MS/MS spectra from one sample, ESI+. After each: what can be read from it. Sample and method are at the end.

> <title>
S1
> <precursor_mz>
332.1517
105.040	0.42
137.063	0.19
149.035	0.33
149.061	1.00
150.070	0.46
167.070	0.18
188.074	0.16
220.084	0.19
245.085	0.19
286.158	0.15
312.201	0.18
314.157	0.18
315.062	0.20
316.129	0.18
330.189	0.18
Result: Tentative composition C18H22NO5+. This scan alone may not settle the call. Much of the strong signal is not assigned to this ion. RT 130 s.

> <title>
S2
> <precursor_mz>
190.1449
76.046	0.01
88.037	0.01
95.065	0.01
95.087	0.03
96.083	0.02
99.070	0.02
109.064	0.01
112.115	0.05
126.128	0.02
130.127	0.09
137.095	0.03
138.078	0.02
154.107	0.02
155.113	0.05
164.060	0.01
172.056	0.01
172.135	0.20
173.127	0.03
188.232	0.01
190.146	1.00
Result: Ion formula C9H20NO3+; adduct and structure open. This scan alone may not settle the call. RT 123 s.

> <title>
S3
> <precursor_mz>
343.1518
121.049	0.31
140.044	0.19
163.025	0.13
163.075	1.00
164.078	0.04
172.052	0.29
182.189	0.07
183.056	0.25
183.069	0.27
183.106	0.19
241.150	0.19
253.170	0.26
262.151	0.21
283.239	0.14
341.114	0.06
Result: Ion formula C20H23O5+; adduct and structure open. This scan alone may not settle the call. RT 127 s.

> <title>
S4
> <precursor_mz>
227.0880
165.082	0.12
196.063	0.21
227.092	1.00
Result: Tentative composition C11H15O5+. This scan alone may not settle the call. RT 134 s.

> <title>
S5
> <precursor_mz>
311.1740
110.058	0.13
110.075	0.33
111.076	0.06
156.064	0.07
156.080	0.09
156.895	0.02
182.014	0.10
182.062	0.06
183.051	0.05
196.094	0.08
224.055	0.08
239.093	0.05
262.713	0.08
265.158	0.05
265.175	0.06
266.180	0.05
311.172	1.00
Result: Tentative composition C14H23N4O4+. This scan alone may not settle the call. RT 128 s.

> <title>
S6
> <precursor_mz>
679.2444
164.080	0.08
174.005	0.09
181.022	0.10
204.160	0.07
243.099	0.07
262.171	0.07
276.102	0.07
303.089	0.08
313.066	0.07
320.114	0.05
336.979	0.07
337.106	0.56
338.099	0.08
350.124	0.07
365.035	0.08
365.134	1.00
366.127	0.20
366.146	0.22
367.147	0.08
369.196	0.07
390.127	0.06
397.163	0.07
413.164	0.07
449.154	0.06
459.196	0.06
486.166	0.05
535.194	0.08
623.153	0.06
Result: Tentative composition C35H35N8O5S+. RT 134 s.
Structure candidates for C35H34N8O5S [M+H]+, most likely first: [C-]#[N+]C(=Cc1cc2c(s1)-c1ccc(N(C)CCOC(=O)NCc3ccc(COc4nc(N)nc5nc[nH]c45)cc3)cc1C2(C)C)C(=O)OC, p=0.20 | COC(=O)C(C#N)=Cc1cc2c(s1)-c1ccc(N(C)CCOC(=O)NCc3ccc(COc4nc(N)nc5nc[nH]c45)cc3)cc1C2(C)C, p=0.05 | not listed, p=0.75
Fragment ions: 204.160 = C10H22NO3+

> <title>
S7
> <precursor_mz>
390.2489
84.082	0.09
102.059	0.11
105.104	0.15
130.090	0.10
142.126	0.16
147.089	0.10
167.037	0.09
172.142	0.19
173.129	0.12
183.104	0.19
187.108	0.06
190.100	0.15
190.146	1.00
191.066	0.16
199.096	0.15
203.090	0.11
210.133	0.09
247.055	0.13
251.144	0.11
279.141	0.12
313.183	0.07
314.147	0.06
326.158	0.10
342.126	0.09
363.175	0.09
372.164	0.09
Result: Small ions: 105.104 C4H13N2O+, 84.082 C5H10N+. RT 124 s.

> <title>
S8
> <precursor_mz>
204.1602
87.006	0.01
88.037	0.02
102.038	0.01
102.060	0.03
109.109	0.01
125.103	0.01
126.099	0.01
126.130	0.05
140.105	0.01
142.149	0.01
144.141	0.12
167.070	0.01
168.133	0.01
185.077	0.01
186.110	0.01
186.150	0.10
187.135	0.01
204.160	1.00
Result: Ion formula C10H22NO3+; adduct and structure open. This scan alone may not settle the call. RT 129 s.

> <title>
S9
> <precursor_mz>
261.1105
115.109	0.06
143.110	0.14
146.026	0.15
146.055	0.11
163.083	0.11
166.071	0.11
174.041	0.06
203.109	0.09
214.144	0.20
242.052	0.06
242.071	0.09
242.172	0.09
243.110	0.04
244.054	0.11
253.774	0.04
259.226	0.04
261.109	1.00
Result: Tentative composition C13H18NaO4+. Another ion of the same compound would help confirm this. RT 126 s.

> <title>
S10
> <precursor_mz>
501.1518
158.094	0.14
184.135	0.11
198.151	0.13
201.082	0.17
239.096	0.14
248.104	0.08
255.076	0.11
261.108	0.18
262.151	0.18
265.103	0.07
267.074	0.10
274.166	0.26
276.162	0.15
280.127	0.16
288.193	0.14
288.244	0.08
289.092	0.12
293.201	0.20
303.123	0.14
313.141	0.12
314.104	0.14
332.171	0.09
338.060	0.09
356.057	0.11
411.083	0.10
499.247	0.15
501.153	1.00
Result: Tentative composition C20H30NaO13+. Another ion of the same compound would help confirm this. RT 138 s.
Fragment ions: 261.108 = C13H18NaO4+ | 265.103 = C12H18NaO5+ | 267.074 = C9H15O9+ | 501.153 = C20H30NaO13+ (precursor)

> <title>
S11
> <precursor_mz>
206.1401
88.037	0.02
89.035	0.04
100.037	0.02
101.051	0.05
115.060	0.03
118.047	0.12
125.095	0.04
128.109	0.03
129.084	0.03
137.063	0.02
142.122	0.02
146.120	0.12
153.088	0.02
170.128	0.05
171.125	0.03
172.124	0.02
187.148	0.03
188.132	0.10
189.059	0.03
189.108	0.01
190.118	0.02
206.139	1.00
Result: Ion formula C9H20NO4+; adduct and structure open. This scan alone may not settle the call. RT 139 s.

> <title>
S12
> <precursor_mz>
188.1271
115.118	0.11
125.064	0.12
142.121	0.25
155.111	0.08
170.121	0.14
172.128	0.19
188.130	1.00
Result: Likely formula C9H17NO3 ([M+H]+, ion C9H18NO3+). RT 120 s.

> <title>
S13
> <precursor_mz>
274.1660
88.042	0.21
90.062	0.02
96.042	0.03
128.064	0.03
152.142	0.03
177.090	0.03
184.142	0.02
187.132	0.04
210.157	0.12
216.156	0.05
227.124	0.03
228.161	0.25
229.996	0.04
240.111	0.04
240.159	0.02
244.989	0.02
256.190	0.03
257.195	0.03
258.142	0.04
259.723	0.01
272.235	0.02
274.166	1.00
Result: Tentative composition C13H24NO5+. This scan alone may not settle the call. RT 140 s.

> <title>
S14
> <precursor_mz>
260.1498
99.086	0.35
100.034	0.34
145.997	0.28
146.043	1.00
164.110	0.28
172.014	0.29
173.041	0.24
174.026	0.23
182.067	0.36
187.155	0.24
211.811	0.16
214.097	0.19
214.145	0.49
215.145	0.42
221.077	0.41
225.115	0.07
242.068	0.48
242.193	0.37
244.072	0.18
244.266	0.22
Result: Ion formula C12H22NO5+; adduct and structure open. This scan alone may not settle the call. RT 127 s.

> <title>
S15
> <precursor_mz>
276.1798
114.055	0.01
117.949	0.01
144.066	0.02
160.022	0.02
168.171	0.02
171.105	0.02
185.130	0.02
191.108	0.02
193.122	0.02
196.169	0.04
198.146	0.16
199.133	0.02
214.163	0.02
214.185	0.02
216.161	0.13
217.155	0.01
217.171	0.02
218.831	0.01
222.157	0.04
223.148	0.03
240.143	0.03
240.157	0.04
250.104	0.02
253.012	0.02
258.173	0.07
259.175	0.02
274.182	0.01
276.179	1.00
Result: Likely formula C13H25NO5 ([M+H]+, ion C13H26NO5+). This scan alone may not settle the call. RT 136 s.
Fragment ions: 114.055 = C5H8NO2+ | 144.066 = C6H10NO3+ | 191.108 = C12H15O2+ | 193.122 = C12H17O2+ | 196.169 = C12H22NO+ | 199.133 = C11H19O3+ | 216.161 = C11H22NO3+ | 240.157 = C13H22NO3+ | 258.173 = C13H24NO4+ | 276.179 = C13H26NO5+ (precursor)

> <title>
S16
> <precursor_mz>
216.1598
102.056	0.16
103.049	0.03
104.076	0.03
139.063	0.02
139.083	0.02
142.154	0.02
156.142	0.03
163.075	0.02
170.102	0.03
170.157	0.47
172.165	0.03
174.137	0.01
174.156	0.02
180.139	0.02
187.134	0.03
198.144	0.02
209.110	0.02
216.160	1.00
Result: Tentative composition C11H22NO3+. RT 141 s.

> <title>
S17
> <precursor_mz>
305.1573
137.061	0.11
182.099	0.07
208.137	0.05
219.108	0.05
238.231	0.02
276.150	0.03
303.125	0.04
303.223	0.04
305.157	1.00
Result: Ion formula C12H26NaO7+; adduct and structure open. Another ion of the same compound would help confirm this. RT 127 s.

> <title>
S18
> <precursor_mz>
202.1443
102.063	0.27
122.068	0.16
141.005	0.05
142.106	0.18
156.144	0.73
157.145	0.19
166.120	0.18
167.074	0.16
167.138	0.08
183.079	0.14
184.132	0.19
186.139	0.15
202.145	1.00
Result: Ion formula C10H20NO3+; adduct and structure open. This scan alone may not settle the call. RT 125 s.

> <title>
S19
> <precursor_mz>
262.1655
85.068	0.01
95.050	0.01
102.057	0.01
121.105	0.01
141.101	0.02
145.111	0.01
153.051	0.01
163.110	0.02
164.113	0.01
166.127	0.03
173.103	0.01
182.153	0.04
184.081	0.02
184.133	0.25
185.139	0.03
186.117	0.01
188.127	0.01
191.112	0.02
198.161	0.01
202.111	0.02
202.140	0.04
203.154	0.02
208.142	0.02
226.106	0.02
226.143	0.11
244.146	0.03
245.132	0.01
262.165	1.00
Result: Likely formula C12H23NO5 ([M+H]+, ion C12H24NO5+). This scan alone may not settle the call. RT 136 s.
Fragment ions: 95.050 = C6H7O+ | 102.057 = C4H8NO2+ | 163.110 = C11H15O+ | 182.153 = C11H20NO+ | 184.133 = C10H18NO2+ | 188.127 = C9H18NO3+ | 226.143 = C12H20NO3+ | 262.165 = C12H24NO5+ (precursor)

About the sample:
Organism or sample type: Homo sapiens
Acquired on: maXis
Material: skin swab
Clinical group: deceased
Method: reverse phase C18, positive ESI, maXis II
Extract: 80% methanol
Treatment: decomposition of donor body outdoors
Study: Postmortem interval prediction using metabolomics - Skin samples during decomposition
